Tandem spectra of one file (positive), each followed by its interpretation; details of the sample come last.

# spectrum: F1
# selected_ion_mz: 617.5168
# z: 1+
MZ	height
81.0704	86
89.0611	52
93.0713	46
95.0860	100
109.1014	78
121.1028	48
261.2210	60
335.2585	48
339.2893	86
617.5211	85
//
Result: Small ions: 109.1014 C8H13+, 95.0860 C7H11+, 81.0704 C6H9+. Observed at 6.9 min.

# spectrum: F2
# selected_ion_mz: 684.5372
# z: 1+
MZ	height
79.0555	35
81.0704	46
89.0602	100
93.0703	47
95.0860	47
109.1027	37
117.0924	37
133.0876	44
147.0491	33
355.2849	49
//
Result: Small ions: 95.0860 C7H11+, 93.0703 C7H9+, 89.0602 C4H9O2+. Observed at 6.9 min.

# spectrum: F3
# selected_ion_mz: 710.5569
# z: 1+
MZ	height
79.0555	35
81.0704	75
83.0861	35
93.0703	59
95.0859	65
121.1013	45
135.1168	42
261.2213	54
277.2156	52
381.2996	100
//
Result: Main product ions: 381.2996 C23H41O4+, 95.0859 C7H11+, 81.0704 C6H9+. Ion formula probably C41H76NO8+. (p = 0.52). Observed at 6.9 min.

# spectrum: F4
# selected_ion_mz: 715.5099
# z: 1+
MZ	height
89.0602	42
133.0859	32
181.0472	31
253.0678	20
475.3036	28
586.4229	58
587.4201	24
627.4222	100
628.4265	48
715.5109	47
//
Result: Small ions: 89.0602 C4H9O2+. Observed at 6.9 min.

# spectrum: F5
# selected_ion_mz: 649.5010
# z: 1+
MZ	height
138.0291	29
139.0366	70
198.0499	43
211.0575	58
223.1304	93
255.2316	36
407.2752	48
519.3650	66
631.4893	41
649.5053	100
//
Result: Fragments: 519.3650 C29H52NaO6+, 223.1304 C11H20NaO3+, 211.0575 C8H12NaO5+, 139.0366 C5H8NaO3+. Ion formula probably C37H70NaO7+. (p = 0.78). Observed at 6.9 min.

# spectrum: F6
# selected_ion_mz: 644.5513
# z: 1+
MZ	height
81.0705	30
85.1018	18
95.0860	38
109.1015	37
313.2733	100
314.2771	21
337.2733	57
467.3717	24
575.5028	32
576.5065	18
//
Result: Small ions: 109.1015 C8H13+, 95.0860 C7H11+, 81.0705 C6H9+. Observed at 6.9 min.

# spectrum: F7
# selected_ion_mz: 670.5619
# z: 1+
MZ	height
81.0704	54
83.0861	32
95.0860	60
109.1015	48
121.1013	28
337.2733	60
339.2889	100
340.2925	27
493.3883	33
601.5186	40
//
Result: Ion formula probably C39H76NO7+. Observed at 6.9 min.

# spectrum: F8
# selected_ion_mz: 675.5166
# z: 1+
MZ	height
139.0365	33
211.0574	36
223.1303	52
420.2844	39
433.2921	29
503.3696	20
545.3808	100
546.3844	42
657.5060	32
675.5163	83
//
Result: Ion formula probably C39H72NaO7+. Observed at 6.9 min.

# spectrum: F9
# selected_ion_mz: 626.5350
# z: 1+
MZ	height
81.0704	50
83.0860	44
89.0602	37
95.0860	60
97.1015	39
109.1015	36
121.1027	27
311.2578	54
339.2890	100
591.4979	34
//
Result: Ion formula probably C37H72NO6+. Observed at 7.1 min.

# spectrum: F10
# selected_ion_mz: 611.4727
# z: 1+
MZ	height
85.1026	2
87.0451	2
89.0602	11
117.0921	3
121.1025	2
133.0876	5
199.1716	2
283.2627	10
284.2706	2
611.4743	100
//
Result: Tentatively CCCCCCCCCCCCCCOCCOCCOCCOCCOCCOCCOCCOCCOCCO or a related isomer (C32H66O10, [M+H]+). (p = 0.50). Observed at 7.1 min.
Candidates for C32H66O10 [M+H]+, with the chance of each: CCCCCCCCCCCCCCOCCOCCOCCOCCOCCOCCOCCOCCOCCO: 35% | CCCCCCCCCCCCOCCCCOCCOCCOCCOCCOCCOCCOCCOCCO: 4% | CCCCCCCCOCCOCCOCCOCCOCCOCCOCCOCCOCCOCCCCCC: 4% | none of these: 57%

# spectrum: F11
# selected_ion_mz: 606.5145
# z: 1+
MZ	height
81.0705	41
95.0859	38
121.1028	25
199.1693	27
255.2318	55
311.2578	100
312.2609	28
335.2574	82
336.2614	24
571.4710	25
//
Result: Small ions: 95.0859 C7H11+, 81.0705 C6H9+. Observed at 7.1 min.

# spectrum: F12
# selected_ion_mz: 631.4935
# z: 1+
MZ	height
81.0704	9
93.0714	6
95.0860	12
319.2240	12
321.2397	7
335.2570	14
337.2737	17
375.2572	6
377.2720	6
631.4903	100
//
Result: Ion formula probably C37H68NaO6+. Observed at 7.2 min.

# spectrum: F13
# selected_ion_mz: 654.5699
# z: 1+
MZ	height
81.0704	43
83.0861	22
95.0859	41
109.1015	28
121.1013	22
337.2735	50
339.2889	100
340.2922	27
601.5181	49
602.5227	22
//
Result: Likely formula C39H72O6 ([M+NH4]+, ion C39H76NO6+). (p = 0.92). Observed at 7.2 min.

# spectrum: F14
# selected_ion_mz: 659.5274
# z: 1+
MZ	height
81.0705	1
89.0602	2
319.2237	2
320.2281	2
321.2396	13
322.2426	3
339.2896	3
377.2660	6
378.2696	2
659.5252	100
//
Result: Small ions: 89.0602 C4H9O2+, 81.0705 C6H9+. Observed at 7.2 min.

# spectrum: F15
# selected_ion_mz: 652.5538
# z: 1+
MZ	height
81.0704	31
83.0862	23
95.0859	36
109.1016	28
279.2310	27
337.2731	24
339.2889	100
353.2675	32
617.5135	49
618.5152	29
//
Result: Ion formula probably C39H74NO6+. Observed at 7.2 min.

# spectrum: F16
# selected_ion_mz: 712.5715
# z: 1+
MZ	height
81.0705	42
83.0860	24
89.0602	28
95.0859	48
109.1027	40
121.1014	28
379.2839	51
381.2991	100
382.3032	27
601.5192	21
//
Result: Fragments: 381.2991 C23H41O4+, 379.2839 C23H39O4+. Ion formula probably C41H78NO8+. Observed at 7.3 min.

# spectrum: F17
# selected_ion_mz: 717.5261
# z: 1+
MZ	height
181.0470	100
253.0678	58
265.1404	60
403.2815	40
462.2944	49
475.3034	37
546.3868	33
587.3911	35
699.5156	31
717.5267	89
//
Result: Neutral losses: H2O to 699.5156. Observed at 7.3 min.

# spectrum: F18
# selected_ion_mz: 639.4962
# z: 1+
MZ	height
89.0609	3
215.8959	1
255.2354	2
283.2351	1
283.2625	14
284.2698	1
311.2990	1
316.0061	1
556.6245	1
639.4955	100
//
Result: Likely 2-[2-[2-(2-dodecoxyethoxy)ethoxy]ethoxy]ethyl hexadecanoate, CCCCCCCCCCCCCCCC(=O)OCCOCCOCCOCCOCCCCCCCCCCCC or a close isomer (C36H72O6, [M+K]+). (p = 0.71). Observed at 7.7 min.

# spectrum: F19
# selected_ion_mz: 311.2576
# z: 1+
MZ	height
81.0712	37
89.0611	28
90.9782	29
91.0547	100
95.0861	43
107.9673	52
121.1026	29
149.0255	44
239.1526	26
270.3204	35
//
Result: Small ions: 95.0861 C7H11+, 91.0547 C7H7+. Observed at 7.7 min.

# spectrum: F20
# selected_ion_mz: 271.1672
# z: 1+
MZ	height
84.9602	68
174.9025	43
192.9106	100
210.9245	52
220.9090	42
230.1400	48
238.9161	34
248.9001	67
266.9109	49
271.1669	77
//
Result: Reads as inorganic or metal-containing ion. (p = 0.80). Observed at 7.8 min.

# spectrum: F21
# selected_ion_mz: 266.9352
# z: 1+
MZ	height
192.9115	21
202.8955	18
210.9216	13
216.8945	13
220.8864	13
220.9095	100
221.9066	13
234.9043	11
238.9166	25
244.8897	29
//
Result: Reads as inorganic or metal-containing ion. (p = 0.65). Observed at 7.9 min.

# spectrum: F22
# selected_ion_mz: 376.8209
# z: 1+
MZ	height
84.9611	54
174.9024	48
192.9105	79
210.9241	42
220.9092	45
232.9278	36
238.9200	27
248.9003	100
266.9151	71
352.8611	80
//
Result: Reads as inorganic or metal-containing ion. (p = 0.80). Observed at 7.9 min.

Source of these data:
Source given for the study: environmental samples
Acquired on: Q-Exactive
Preparation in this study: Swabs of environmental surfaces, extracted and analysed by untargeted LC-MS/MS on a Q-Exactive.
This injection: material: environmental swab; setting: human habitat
Title: MS Human Habitat Group 2
